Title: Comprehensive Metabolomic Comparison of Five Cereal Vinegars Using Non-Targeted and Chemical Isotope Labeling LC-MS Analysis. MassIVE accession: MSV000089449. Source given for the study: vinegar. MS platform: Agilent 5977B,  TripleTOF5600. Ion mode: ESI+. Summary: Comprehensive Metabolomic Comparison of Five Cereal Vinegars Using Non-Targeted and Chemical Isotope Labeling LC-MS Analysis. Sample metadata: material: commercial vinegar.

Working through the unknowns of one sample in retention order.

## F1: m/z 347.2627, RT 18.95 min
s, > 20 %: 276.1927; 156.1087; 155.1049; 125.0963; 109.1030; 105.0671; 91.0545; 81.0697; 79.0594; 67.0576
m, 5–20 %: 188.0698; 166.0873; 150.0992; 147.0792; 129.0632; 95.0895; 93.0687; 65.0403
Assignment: Ion formula probably C18H36NO5+. What was isolated is the M+1 isotope of that ion.

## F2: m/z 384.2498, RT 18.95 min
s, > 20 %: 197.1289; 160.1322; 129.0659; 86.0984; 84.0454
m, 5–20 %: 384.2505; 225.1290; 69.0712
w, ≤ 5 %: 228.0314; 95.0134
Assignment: Ion formula probably C19H34N3O5+.

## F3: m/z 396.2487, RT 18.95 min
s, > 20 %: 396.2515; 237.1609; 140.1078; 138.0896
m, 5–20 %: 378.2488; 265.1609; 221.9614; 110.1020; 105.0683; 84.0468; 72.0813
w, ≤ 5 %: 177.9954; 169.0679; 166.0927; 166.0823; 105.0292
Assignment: Low-mass fragments fit 140.1078 C8H14NO+, 72.0813 C4H10N+. No confident formula. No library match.

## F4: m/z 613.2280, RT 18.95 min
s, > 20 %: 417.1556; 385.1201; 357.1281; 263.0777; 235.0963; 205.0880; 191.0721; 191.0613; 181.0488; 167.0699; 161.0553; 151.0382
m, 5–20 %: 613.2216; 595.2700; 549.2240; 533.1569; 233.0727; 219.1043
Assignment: Ion formula probably C32H37O12+. Likely class: Furanoid lignans.
Annotated peaks: 167.0699 C9H11O3+ | 181.0488 C9H9O4+ | 191.0721 C11H11O3+ | 235.0963 C13H15O4+ | 263.0777 C10H15O8+ | 417.1556 C22H25O8+

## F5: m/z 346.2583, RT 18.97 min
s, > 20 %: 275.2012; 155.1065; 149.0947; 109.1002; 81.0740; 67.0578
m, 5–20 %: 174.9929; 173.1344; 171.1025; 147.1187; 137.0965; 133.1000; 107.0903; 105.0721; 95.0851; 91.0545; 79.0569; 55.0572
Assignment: Ion formula C18H36NO5+; adduct and structure open.

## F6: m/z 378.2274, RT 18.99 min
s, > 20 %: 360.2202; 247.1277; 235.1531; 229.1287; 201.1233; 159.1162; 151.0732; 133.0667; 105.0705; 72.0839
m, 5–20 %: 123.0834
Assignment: Ion formula probably C21H32NO5+.

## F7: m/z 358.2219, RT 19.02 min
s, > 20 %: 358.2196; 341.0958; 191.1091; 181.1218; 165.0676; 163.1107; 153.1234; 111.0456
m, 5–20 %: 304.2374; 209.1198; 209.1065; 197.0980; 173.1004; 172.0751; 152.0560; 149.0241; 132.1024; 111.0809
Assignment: No confident formula. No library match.

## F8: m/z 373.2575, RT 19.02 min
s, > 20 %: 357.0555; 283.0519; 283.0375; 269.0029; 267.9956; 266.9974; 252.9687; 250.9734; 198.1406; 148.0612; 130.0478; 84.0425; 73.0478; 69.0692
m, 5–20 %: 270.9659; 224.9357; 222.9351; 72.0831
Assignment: Low-mass fragments fit 69.0692 C5H9+. No confident formula. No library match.

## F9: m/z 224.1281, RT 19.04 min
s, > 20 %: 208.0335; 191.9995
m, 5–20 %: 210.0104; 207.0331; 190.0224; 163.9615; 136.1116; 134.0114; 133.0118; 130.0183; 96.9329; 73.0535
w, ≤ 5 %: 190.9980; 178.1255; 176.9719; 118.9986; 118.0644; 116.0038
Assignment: Ion formula probably C12H18NO3+. This spectrum alone may not be enough to confirm it. Some main peaks are unassigned, so the spectrum may be mixed.

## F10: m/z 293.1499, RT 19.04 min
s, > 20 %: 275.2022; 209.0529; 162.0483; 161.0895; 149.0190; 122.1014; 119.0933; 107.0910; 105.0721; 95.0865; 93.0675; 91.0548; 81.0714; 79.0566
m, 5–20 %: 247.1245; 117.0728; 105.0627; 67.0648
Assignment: Low-mass fragments fit 95.0865 C7H11+, 91.0548 C7H7+. Often a marker: 91.0548 (benzyl or tropylium); isomers are possible. No confident formula. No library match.

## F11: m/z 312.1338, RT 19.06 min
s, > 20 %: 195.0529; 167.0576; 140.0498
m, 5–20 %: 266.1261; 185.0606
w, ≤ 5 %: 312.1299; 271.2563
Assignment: Tentatively CC(C)C(NC(=O)c1cc2c(cn1)[nH]c1ccccc12)C(=O)O or a related isomer (C17H17N3O3, [M+H]+).
Chance of each structure for C17H17N3O3 [M+H]+: CC(C)C(NC(=O)c1cc2c(cn1)[nH]c1ccccc12)C(=O)O 38% | none of these 62%
Annotated peaks: 140.0498 C10H6N+ | 167.0576 C8H9NO3+• | 185.0606 C12H9O2+

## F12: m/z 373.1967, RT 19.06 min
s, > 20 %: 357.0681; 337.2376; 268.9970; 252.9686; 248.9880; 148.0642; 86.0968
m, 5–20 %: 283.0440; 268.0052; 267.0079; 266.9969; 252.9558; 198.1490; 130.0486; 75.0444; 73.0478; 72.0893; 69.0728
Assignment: Low-mass fragments fit 86.0968 C5H12N+, 75.0444 C3H7O2+. Often a marker: 86.0968 (leucine or isoleucine immonium); isomers are possible. No confident formula. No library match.

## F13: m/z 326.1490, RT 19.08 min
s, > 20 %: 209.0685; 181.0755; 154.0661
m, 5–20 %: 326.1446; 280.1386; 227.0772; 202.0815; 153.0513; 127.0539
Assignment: Tentatively Cc1nc(C(=O)NC(C(=O)O)C(C)C)cc2c1[nH]c1ccccc12 (C18H19N3O3, [M+H]+).
Chance of each structure for C18H19N3O3 [M+H]+: Cc1nc(C(=O)NC(C(=O)O)C(C)C)cc2c1[nH]c1ccccc12 64% | none of these 36%
Annotated peaks: 127.0539 C10H7+ | 154.0661 C11H8N+ | 181.0755 C12H9N2+

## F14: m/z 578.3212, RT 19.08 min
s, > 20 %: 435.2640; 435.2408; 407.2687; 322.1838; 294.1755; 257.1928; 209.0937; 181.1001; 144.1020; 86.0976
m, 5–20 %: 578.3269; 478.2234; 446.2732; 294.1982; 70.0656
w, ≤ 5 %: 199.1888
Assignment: Low-mass fragments fit 86.0976 C5H12N+, 70.0656 C4H8N+. Often a marker: 86.0976 (leucine or isoleucine immonium), 70.0656 (proline immonium); isomers are possible. No confident formula. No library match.

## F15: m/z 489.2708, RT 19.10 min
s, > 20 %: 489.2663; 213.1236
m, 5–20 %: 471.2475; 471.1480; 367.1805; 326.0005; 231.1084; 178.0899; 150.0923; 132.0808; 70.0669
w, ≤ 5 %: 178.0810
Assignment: C25H37N4O6+; most likely C25H36N4O6 as [M+H]+. No structure assigned.
Chance of each structure for C25H36N4O6 [M+H]+: CC(C)C(NC(=O)C(O)C(N)Cc1ccccc1)C(=O)N1CCCC1C(=O)N1CCCC1C(=O)O 16% | CCCC(NC(=O)C(O)C(N)Cc1ccccc1)C(=O)N1CCCC1C(=O)N1CCCC1C(=O)O 6% | CNC(Cc1ccc(O)cc1)C(=O)NC(C(=O)N1CCCC1C(=O)N1CCCC1C(=O)O)C(C)C (in silico) 4% | CCC(C)C(NC(=O)C(N)Cc1ccc(O)cc1)C(=O)N1CCCC1C(=O)N1CCCC1C(=O)O 3% | none of these 71%
Annotated peaks: 132.0808 C9H10N+ | 150.0923 C9H12NO+ | 213.1236 C10H17N2O3+ | 231.1084 C8H15N4O4+ | 489.2663 C25H37N4O6+ (precursor)

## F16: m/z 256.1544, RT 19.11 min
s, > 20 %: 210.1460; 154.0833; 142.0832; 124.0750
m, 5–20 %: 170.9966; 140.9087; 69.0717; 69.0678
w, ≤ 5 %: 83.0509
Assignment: Ion formula probably C13H22NO4+. Some main peaks are unassigned, so the spectrum may be mixed.

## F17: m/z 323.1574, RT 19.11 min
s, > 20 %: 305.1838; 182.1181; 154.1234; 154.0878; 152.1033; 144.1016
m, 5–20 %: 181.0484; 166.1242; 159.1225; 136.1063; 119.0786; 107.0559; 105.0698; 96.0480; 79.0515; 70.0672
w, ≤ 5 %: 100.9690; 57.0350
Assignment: Low-mass fragments fit 166.1242 C10H16NO+, 154.1234 C9H16NO+, 105.0698 C8H9+. No confident formula. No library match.

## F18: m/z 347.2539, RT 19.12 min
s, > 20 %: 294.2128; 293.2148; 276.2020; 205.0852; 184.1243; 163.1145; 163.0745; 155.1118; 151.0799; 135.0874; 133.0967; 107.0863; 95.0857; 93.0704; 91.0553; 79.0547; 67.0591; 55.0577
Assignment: Low-mass fragments fit 133.0967 C5H13N2O2+, 107.0863 C8H11+, 95.0857 C7H11+, 93.0704 C7H9+, 91.0553 C7H7+, 79.0547 C6H7+. Often a marker: 91.0553 (benzyl or tropylium); isomers are possible. No confident formula. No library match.

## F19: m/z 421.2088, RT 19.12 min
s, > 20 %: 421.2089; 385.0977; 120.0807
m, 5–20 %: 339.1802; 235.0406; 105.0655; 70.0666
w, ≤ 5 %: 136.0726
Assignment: Low-mass fragments fit 120.0807 C8H10N+, 105.0655 C3H9N2O2+. Often a marker: 120.0807 (phenylalanine immonium); isomers are possible. No confident formula. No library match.

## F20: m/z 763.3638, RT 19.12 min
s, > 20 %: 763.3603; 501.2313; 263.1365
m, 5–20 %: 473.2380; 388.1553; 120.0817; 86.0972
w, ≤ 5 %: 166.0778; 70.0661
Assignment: Low-mass fragments fit 120.0817 C8H10N+, 86.0972 C5H12N+. No confident formula. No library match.

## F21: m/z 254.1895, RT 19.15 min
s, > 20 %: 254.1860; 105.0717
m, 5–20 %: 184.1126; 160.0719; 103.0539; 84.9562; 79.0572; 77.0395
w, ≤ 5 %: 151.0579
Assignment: Low-mass fragments fit 103.0539 C8H7+, 77.0395 C6H5+. No confident formula. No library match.

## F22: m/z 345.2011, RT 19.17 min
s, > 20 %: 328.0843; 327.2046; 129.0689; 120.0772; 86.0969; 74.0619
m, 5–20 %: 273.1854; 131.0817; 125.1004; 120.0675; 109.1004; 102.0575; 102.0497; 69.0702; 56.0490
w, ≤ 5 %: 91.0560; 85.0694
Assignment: Low-mass fragments fit 131.0817 C5H11N2O2+, 86.0969 C5H12N+, 69.0702 C5H9+, 56.0490 C3H6N+. Often a marker: 86.0969 (leucine or isoleucine immonium); isomers are possible. No confident formula. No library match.

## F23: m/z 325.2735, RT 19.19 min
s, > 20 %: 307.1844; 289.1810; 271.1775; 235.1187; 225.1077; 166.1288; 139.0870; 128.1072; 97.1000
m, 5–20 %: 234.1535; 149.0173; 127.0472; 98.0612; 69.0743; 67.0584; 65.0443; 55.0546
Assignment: Low-mass fragments fit 98.0612 C5H8NO+, 55.0546 C4H7+. No confident formula. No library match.

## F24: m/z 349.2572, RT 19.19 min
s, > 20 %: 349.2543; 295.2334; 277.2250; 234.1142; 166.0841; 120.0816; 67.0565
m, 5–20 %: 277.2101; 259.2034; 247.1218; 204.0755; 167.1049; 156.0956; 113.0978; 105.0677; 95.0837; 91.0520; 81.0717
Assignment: Low-mass fragments fit 120.0816 C8H10N+. Often a marker: 120.0816 (phenylalanine immonium); isomers are possible. No confident formula. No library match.

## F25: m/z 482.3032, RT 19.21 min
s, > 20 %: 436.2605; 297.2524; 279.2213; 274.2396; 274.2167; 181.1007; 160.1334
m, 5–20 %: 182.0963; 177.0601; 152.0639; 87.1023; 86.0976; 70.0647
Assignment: Low-mass fragments fit 86.0976 C5H12N+, 70.0647 C4H8N+. Often a marker: 86.0976 (leucine or isoleucine immonium); isomers are possible. No confident formula. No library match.
